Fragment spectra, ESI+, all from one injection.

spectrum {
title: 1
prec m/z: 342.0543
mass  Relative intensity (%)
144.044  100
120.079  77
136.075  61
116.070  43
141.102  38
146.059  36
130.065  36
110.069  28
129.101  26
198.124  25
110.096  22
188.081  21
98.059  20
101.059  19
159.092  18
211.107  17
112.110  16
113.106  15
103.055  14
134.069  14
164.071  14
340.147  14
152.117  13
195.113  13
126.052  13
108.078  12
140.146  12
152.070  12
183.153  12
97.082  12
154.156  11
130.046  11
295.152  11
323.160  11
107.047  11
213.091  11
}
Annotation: Best ion formula, uncertain: C16H12N3O4S+. A better scan would help confirm this. tR 333 s.

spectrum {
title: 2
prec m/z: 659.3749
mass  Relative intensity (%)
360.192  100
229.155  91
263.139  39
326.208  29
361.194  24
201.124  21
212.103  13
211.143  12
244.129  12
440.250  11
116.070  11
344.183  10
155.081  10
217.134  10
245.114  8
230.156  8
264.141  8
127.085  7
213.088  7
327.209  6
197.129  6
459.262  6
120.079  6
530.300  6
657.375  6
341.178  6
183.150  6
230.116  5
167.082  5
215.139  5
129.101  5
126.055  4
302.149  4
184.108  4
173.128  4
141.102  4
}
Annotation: Ion C33H51N6O8+, likely [M+H]+ of C33H50N6O8; structure open. Likely class: Polypeptides. tR 334 s.
Assigned peaks: 530.300 C32H40N3O4+ | 459.262 C22H39N2O8+ | 230.116 C14H16NO2+ | 217.134 C13H17N2O+ | 211.143 C11H19N2O2+ | 183.150 C10H19N2O+ | 173.128 C8H17N2O2+ | 167.082 C8H11N2O2+ | 155.081 C7H11N2O2+ | 141.102 C7H13N2O+ | 129.101 C6H13N2O+ | 127.085 C6H11N2O+ | 126.055 C6H8NO2+ | 116.070 C5H10NO2+

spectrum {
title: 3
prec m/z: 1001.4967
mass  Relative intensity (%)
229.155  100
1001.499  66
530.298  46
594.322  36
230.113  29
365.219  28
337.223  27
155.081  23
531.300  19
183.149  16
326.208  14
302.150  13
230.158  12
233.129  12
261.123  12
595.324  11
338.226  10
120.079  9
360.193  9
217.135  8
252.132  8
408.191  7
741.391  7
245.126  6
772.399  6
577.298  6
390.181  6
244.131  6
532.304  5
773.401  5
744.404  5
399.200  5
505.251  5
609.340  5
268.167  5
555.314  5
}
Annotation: Ion C50H69N10O12+, likely [M+H]+ of C50H68N10O12; structure open. Likely class: Carboxylic acids and derivatives. A better scan would help confirm this. tR 338 s.
Assigned peaks: 1001.499 C50H69N10O12+ precursor | 268.167 C18H22NO+ | 183.149 C10H19N2O+ | 155.081 C7H11N2O2+
Possible structures for C50H68N10O12 [M+H]+ (probability): CCC(C)C(NC(=O)C1CCCN1C(=O)CNC(=O)C1CCCN1C(=O)C(Cc1ccccc1)NC(=O)C1CCCN1C(=O)C(N)Cc1ccc(O)cc1)C(=O)N1CCCC1C(=O)NC(CC(N)=O)C(=O)O 0.31 | other 0.69

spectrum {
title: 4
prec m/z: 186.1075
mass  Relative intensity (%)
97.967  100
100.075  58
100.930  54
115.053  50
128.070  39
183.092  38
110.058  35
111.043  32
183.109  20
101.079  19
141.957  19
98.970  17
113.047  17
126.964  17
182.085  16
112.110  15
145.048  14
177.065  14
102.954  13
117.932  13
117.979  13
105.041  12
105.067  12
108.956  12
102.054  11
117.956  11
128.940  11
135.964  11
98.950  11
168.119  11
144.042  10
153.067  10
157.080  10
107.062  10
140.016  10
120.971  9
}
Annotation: Unknown. tR 340 s.

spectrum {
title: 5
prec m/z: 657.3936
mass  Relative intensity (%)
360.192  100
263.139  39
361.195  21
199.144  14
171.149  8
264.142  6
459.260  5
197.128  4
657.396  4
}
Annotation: [M+H]+ of C34H52N6O7; probably CC(C)C(N)C(=O)NC(C(=O)NC(C(=O)N1CCCC1C(=O)N1CCCC1C(=O)NC(Cc1ccccc1)C(=O)O)C(C)C)C(C)C or a near isomer. Likely class: Polypeptides. tR 341 s.
Assigned peaks: 657.396 C34H53N6O7+ precursor | 459.260 C24H35N4O5+ | 199.144 C10H19N2O2+ | 197.128 C10H17N2O2+ | 171.149 C9H19N2O+
Possible structures for C34H52N6O7 [M+H]+ (probability): CC(C)C(N)C(=O)NC(C(=O)NC(C(=O)N1CCCC1C(=O)N1CCCC1C(=O)NC(Cc1ccccc1)C(=O)O)C(C)C)C(C)C 0.72 | other 0.28

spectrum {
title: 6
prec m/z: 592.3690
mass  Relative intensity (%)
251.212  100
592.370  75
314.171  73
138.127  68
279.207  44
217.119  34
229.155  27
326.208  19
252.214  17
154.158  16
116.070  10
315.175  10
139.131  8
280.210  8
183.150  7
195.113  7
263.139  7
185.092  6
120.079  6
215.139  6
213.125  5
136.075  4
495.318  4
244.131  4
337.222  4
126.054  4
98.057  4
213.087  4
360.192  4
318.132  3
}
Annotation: Fragments with one fitting formula: 154.158 C10H20N+, 116.070 C5H10NO2+. tR 342 s.

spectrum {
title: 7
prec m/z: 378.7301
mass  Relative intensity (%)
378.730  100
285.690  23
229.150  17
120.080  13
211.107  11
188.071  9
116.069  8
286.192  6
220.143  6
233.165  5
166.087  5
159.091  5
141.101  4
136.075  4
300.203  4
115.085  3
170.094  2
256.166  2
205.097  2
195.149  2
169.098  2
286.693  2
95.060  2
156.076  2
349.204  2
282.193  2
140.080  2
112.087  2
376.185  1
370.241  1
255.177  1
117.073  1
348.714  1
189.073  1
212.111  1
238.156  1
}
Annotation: Fragments with one fitting formula: 116.069 C5H10NO2+, 115.085 C5H11N2O+. tR 348 s.

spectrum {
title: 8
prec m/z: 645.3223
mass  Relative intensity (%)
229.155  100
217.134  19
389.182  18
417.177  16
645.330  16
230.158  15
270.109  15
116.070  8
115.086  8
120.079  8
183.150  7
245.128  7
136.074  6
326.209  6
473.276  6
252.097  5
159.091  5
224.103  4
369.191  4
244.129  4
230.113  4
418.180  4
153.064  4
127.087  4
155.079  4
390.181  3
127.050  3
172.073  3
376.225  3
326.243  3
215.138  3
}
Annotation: Fragments with one fitting formula: 116.070 C5H10NO2+, 115.086 C5H11N2O+. tR 348 s.

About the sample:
Source: Photorhabdus or Xenorhabdus
Instrument: impact
Preparation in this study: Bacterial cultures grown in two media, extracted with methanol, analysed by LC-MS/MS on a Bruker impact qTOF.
Method: Bruker impact qTOF LC-MS/MS
Extract: methanol
Material: bacterial culture extract
Project: PhotoXeno Thai screen
Tags: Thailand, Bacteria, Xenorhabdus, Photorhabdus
